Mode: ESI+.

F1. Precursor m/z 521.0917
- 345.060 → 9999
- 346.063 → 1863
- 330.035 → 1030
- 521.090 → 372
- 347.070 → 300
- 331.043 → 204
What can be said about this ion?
Mass differences fit C6H8O6 to 345.060. [M+H]+ of C23H20O14; a weak lead is COc1c(-c2ccc(OC3OC(C(=O)O)C(O)C(O)C3O)c(O)c2)oc2cc3c(c(O)c2c1=O)OCO3 or something close to it. Likely class: Flavonoids. It comes off at 4.6 min.
Candidates for C23H20O14 [M+H]+, with the chance of each: COc1c(-c2ccc(OC3OC(C(=O)O)C(O)C(O)C3O)c(O)c2)oc2cc3c(c(O)c2c1=O)OCO3 0.24; not listed 0.76

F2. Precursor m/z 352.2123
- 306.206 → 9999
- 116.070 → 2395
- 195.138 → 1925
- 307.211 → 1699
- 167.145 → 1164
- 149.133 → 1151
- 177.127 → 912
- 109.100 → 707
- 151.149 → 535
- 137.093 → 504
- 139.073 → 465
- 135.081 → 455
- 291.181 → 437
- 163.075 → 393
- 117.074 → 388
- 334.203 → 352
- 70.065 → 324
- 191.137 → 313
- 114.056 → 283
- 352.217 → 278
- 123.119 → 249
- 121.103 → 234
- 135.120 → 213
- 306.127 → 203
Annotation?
Mass differences fit CH2O2 to 306.206, C8H13NO5 to 149.133. C19H30NO5+; most likely C19H29NO5 as [M+H]+. No structure assigned. It comes off at 5.3 min.

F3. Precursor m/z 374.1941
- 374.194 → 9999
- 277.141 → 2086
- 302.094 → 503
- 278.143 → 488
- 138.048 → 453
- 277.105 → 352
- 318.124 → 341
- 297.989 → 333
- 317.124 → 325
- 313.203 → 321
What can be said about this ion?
C19H29NNaO5+; most likely C19H29NO5 as [M+Na]+. No structure assigned. Likely class: Carboxylic acids and derivatives. Another ion of the same compound would help confirm this. It comes off at 5.4 min.

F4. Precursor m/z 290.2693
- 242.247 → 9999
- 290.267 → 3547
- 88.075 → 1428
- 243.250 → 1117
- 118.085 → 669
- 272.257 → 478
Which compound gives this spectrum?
C16H36NO3+; most likely C16H35NO3 as [M+H]+. No structure assigned. Likely class: Organonitrogen compounds. It comes off at 5.8 min.
Candidates for C16H35NO3 [M+H]+, with the chance of each: N,N-bis(2-hydroxyethyl)dodecan-1-amine oxide, CCCCCCCCCCCC[N+]([O-])(CCO)CCO 0.46; not listed 0.54

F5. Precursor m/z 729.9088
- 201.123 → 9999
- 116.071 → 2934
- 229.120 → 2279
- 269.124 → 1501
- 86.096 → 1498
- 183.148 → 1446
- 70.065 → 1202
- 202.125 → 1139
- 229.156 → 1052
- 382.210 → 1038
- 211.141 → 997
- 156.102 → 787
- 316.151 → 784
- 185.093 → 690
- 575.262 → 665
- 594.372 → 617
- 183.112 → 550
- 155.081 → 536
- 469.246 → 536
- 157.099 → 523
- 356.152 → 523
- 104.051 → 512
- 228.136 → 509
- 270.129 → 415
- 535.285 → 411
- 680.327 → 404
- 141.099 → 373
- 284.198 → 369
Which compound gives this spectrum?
Fragments with one fitting formula: 156.102 C8H14NO2+, 116.071 C5H10NO2+, 86.096 C5H12N+, 70.065 C4H8N+. It comes off at 5.9 min.

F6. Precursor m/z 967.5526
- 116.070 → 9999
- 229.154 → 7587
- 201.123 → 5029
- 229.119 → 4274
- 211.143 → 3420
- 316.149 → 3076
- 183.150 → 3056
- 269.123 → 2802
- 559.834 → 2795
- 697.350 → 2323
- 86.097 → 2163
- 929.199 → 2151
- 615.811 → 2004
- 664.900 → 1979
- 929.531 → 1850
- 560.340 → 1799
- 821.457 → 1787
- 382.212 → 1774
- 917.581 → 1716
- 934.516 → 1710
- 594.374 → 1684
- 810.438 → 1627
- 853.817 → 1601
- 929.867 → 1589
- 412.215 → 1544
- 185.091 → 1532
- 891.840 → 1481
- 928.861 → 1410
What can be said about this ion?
Fragments with one fitting formula: 116.070 C5H10NO2+, 86.097 C5H12N+. Often a marker: 86.097 (leucine or isoleucine immonium); isomers are possible. It comes off at 5.9 min.

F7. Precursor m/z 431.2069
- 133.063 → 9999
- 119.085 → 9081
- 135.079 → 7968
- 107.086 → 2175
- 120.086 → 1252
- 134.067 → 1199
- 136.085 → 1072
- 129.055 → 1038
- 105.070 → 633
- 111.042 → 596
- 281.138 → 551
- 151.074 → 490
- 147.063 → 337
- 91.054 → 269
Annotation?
Best ion formula, uncertain: C24H31O7+. It comes off at 6.3 min.

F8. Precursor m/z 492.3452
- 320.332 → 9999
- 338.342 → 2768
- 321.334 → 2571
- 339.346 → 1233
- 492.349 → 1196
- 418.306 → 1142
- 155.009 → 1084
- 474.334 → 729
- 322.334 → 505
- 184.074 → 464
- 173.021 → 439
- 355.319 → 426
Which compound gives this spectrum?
Likely the lipid LPE O-20:2 (C25H50NO6P, [M+H]+). It comes off at 7.9 min.

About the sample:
Source given for the study: food metagenome
Instrument: maXis
Preparation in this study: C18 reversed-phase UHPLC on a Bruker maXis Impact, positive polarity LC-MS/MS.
Study design: A test dataset of diverse food samples (plant, meat, dairy, fish, processed foods) analysed by untargeted LC-MS/MS for a food ontology and metabolomics workshop. Each run is a different food item; no experimental intervention is designed.
Sample: material: eggs benedict, egg white; method: maXis Impact C18 RP-UHPLC positive mode; setting: food
Dataset: GFOP CMI workshop test data
Accession: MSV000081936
